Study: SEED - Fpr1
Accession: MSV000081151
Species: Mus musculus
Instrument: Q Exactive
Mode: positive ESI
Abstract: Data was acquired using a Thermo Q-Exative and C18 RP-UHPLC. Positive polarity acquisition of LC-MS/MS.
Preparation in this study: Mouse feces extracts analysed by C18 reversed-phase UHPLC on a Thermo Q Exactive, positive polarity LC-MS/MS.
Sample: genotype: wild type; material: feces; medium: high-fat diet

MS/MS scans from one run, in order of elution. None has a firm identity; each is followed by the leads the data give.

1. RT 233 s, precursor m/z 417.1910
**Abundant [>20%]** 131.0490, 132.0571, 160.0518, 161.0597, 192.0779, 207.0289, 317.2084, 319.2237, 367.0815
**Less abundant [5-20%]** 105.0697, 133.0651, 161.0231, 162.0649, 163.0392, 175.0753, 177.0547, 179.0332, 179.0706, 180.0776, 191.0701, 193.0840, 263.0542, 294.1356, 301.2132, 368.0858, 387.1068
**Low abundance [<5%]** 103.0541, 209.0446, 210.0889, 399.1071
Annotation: Best ion formula, uncertain: C18H34NaO7S+. This ion alone may not settle the call.
Peak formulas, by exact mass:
319.2237: C18H32NaO3+ (H2O4S lost)
192.0779: C11H12O3+•
191.0701: C11H11O3+
180.0776: C10H12O3+•
179.0706: C10H11O3+
179.0332: C9H7O4+
177.0547: C10H9O3+
175.0753: C11H11O2+
163.0392: C9H7O3+
161.0597: C10H9O2+
161.0231: C9H5O3+
160.0518: C10H8O2+•
133.0651: C9H9O+
132.0571: C9H8O+•
131.0490: C9H7O+
105.0697: C8H9+

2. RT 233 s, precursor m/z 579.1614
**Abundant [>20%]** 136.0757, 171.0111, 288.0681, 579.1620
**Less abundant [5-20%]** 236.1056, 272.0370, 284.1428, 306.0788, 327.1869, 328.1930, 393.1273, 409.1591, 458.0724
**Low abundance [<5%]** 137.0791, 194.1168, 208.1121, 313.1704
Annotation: Composition C30H31N2O6S2+; not identified further.
Peak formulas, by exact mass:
579.1620: precursor
458.0724: C22H20NO6S2+
409.1591: C23H25N2O3S+
393.1273: C22H21N2O3S+
328.1930: C23H24N2+•
327.1869: C23H23N2+
313.1704: C22H21N2+
306.0788: C15H16NO4S+
284.1428: C21H18N+
272.0370: C14H10NO3S+
171.0111: C7H7O3S+
136.0757: C8H10NO+
Candidates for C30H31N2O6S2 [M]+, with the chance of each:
CCNc1ccc(C(=C2C=CC(=[N+](CC)Cc3cccc(S(=O)(=O)O)c3)C=C2)c2ccccc2S(=O)(=O)O)cc1 (0.30)
other (0.70)

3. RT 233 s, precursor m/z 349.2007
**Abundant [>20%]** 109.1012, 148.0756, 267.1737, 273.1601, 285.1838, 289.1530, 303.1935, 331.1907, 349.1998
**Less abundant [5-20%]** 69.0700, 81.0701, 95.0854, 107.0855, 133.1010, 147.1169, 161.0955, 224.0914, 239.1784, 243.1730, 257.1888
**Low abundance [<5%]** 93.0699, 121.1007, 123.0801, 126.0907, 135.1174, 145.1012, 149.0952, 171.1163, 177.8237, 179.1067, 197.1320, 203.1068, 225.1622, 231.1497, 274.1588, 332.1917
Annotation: Ion C20H29O5+, likely [M+H]+ of C20H28O5; structure open.

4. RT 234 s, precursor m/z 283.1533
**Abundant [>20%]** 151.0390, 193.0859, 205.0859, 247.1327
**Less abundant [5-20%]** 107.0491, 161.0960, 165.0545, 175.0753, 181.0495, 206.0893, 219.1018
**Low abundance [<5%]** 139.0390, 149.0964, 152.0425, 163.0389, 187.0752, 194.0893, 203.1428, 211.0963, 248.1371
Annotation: Ion C15H23O5+, likely [M+H]+ of C15H22O5; structure open.
Peak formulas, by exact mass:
247.1327: C15H19O3+ (2 H2O lost)
219.1018: C13H15O3+ (C2H8O2 lost)
211.0963: C11H15O4+ (C4H8O lost)
205.0859: C12H13O3+ (C3H10O2 lost)
203.1428: C14H19O+ (CH4O4 lost)
193.0859: C11H13O3+ (C4H10O2 lost)
181.0495: C9H9O4+
165.0545: C9H9O3+
161.0960: C11H13O+
151.0390: C8H7O3+
149.0964: C10H13O+
139.0390: C7H7O3+
107.0491: C7H7O+

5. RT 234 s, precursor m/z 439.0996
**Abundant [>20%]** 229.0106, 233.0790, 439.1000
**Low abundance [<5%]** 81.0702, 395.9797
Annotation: Ion C21H20NaO9+, likely [M+Na]+ of C21H20O9; structure open.
Peak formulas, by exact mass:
439.1000: precursor
233.0790: C11H14NaO4+
229.0106: C10H6NaO5+
81.0702: C6H9+
Candidates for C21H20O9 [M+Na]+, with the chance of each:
Cleomiscosin C, COc1cc(C2Oc3c(OC)cc4ccc(=O)oc4c3OC2CO)cc(OC)c1O (0.33)
COc1cc2ccc(=O)oc2c2c1OC(CO)C(c1ccc(O)c(OC)c1OC)O2 (0.14)
Aleuritin, COc1cc(C2Oc3c(OC)cc4oc(=O)ccc4c3OC2CO)cc(OC)c1O (0.10)
COc1cc(C2Oc3c(CO)cc4ccc(=O)oc4c3OC2CO)cc(CO)c1O (0.08)
other (0.35)

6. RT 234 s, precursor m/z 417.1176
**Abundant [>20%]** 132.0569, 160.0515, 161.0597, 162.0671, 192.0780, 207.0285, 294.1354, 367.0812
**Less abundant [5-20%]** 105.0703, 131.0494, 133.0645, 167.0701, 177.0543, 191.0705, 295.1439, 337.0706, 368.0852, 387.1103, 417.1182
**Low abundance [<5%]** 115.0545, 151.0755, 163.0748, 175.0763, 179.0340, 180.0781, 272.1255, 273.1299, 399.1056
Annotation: Tentatively Clemiscosin D, COc1cc(C2Oc3c(c(OC)cc4ccc(=O)oc34)OC2CO)cc(OC)c1O or a related isomer (C21H20O9, [M+H]+).
Peak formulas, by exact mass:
417.1182: precursor
367.0812: C20H15O7+ (CH6O2 lost)
337.0706: C19H13O6+ (C2H8O3 lost)
207.0285: C10H7O5+
192.0780: C11H12O3+•
191.0705: C11H11O3+
179.0340: C9H7O4+
177.0543: C10H9O3+
175.0763: C11H11O2+
167.0701: C9H11O3+
162.0671: C10H10O2+•
161.0597: C10H9O2+
160.0515: C10H8O2+•
133.0645: C9H9O+
132.0569: C9H8O+•
131.0494: C9H7O+
105.0703: C8H9+
Candidates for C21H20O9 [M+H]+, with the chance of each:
Cleomiscosin C, COc1cc(C2Oc3c(OC)cc4ccc(=O)oc4c3OC2CO)cc(OC)c1O (0.30)
Clemiscosin D, COc1cc(C2Oc3c(c(OC)cc4ccc(=O)oc34)OC2CO)cc(OC)c1O (0.14)
Aleuritin, COc1cc(C2Oc3c(OC)cc4oc(=O)ccc4c3OC2CO)cc(OC)c1O (0.05)
other (0.51)

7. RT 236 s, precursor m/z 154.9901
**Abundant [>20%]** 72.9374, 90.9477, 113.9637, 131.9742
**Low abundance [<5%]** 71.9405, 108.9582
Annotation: Reads as inorganic or metal-containing ion.

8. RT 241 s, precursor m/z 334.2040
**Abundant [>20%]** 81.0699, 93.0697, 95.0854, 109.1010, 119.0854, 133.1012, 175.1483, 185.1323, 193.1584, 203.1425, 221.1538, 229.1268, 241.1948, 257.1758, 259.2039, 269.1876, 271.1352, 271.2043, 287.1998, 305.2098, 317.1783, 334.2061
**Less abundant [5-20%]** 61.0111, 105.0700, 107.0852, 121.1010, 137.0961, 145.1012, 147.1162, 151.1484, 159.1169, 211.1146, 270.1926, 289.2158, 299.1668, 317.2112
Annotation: Ion C16H32NO4S+, likely [M+NH4]+ of C16H28O4S; structure open.
Peak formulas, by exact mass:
334.2061: precursor
317.1783: C16H29O4S+ (NH3 lost)
299.1668: C16H27O3S+ (H2O + NH3 lost)
271.1352: C14H23O3S+ (C2H9NO lost)
257.1758: C14H25O4+ (C2H7NS lost)
221.1538: C14H21O2+
203.1425: C14H19O+
193.1584: C13H21O+
185.1323: C14H17+
175.1483: C13H19+
159.1169: C12H15+
151.1484: C11H19+
147.1162: C11H15+
145.1012: C11H13+
137.0961: C9H13O+
133.1012: C10H13+
121.1010: C9H13+
119.0854: C9H11+
109.1010: C8H13+
107.0852: C8H11+
105.0700: C8H9+
95.0854: C7H11+
93.0697: C7H9+
81.0699: C6H9+
61.0111: C2H5S+

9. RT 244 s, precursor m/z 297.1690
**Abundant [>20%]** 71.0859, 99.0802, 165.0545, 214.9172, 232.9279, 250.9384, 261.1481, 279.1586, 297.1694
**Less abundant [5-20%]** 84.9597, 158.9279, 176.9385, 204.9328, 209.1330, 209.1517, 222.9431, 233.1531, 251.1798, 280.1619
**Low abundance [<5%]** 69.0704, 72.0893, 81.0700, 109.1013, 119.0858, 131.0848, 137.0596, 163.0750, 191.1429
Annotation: Best ion formula, uncertain: C16H25O5+. This spectrum alone may not be enough to confirm it.
Peak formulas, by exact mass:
297.1694: precursor
279.1586: C16H23O4+ (H2O lost)
261.1481: C16H21O3+ (2 H2O lost)
233.1531: C15H21O2+ (CH2O2 + H2O lost)
191.1429: C13H19O+
165.0545: C9H9O3+
137.0596: C8H9O2+
109.1013: C8H13+
99.0802: C6H11O+
81.0700: C6H9+
71.0859: C5H11+

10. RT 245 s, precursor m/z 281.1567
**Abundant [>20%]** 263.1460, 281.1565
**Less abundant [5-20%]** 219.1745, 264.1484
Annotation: Mass differences fit H2O to 263.1460. Ranked ion formulas (unconfirmed): C16H25O2S+ (score 0.83, explains 51%). If right, neutral C16H24O2S, [M+H]+. Under C16H25O2S+: fragments: 263.1460 C16H23OS+, 219.1745 C15H23O+.

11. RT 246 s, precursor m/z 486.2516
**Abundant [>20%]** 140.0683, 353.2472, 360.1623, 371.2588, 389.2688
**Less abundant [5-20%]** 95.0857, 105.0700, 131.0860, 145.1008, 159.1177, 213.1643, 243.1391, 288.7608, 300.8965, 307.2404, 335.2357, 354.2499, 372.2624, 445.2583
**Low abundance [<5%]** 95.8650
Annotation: Ion C24H40NO7S+, likely [M+NH4]+ of C24H36O7S; structure open.

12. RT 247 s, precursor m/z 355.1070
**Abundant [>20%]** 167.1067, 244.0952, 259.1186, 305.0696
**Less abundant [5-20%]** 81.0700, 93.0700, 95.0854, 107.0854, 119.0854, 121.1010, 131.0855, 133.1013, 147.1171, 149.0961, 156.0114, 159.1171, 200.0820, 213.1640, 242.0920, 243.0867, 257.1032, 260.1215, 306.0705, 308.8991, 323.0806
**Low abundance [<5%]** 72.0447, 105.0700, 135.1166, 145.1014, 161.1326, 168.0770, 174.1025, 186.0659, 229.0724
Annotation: Ion C14H19N4O5S+, likely [M+H]+ of C14H18N4O5S; structure open.
Peak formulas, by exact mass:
323.0806: C13H15N4O4S+ (CH4O lost)
305.0696: C13H13N4O3S+ (CH6O2 lost)
259.1186: C13H15N4O2+ (CH4O3S lost)
257.1032: C13H13N4O2+ (CH6O3S lost)
244.0952: C12H12N4O2+•
243.0867: C12H11N4O2+
242.0920: C13H12N3O2+
229.0724: C11H9N4O2+
200.0820: C11H10N3O+
168.0770: C7H10N3O2+
167.1067: C10H15O2+
161.1326: C12H17+
159.1171: C12H15+
156.0114: C6H6NO2S+
149.0961: C10H13O+
147.1171: C11H15+
145.1014: C11H13+
135.1166: C10H15+
133.1013: C10H13+
131.0855: C10H11+
121.1010: C9H13+
119.0854: C9H11+
107.0854: C8H11+
105.0700: C8H9+
95.0854: C7H11+
93.0700: C7H9+
81.0700: C6H9+

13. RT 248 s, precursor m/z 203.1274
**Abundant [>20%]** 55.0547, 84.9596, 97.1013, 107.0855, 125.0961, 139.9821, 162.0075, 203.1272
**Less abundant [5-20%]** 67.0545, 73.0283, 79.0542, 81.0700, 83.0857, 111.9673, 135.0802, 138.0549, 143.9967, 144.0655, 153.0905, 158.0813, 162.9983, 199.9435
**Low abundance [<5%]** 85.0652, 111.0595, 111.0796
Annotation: Tentatively COC(=O)CCCCCCCC(=O)O or a related isomer (C10H18O4, [M+H]+).
Peak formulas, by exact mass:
203.1272: precursor
153.0905: C9H13O2+ (CH6O2 lost)
135.0802: C9H11O+ (CH8O3 lost)
125.0961: C8H13O+ (C2H6O3 lost)
111.0796: C7H11O+ (C3H8O3 lost)
107.0855: C8H11+ (C2H8O4 lost)
97.1013: C7H13+
85.0652: C5H9O+
83.0857: C6H11+
81.0700: C6H9+
79.0542: C6H7+
73.0283: C3H5O2+
67.0545: C5H7+
55.0547: C4H7+
Candidates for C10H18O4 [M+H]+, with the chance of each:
COC(=O)CCCCCCCC(=O)O (0.39)
Sebacic acid, O=C(O)CCCCCCCCC(=O)O (0.16)
other (0.45)

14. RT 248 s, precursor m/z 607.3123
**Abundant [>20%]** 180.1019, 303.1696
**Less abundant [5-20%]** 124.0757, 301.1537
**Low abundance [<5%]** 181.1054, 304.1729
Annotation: Best ion formula, uncertain: C33H43N4O7+. Likely class: Tetrapyrroles and derivatives.
Peak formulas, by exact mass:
303.1696: C17H23N2O3+
301.1537: C17H21N2O3+
180.1019: C10H14NO2+
124.0757: C7H10NO+

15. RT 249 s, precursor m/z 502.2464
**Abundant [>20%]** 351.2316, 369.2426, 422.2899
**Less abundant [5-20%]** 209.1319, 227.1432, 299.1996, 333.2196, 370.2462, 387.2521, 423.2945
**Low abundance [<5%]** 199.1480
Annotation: Composition C24H40NO8S+; not identified further.
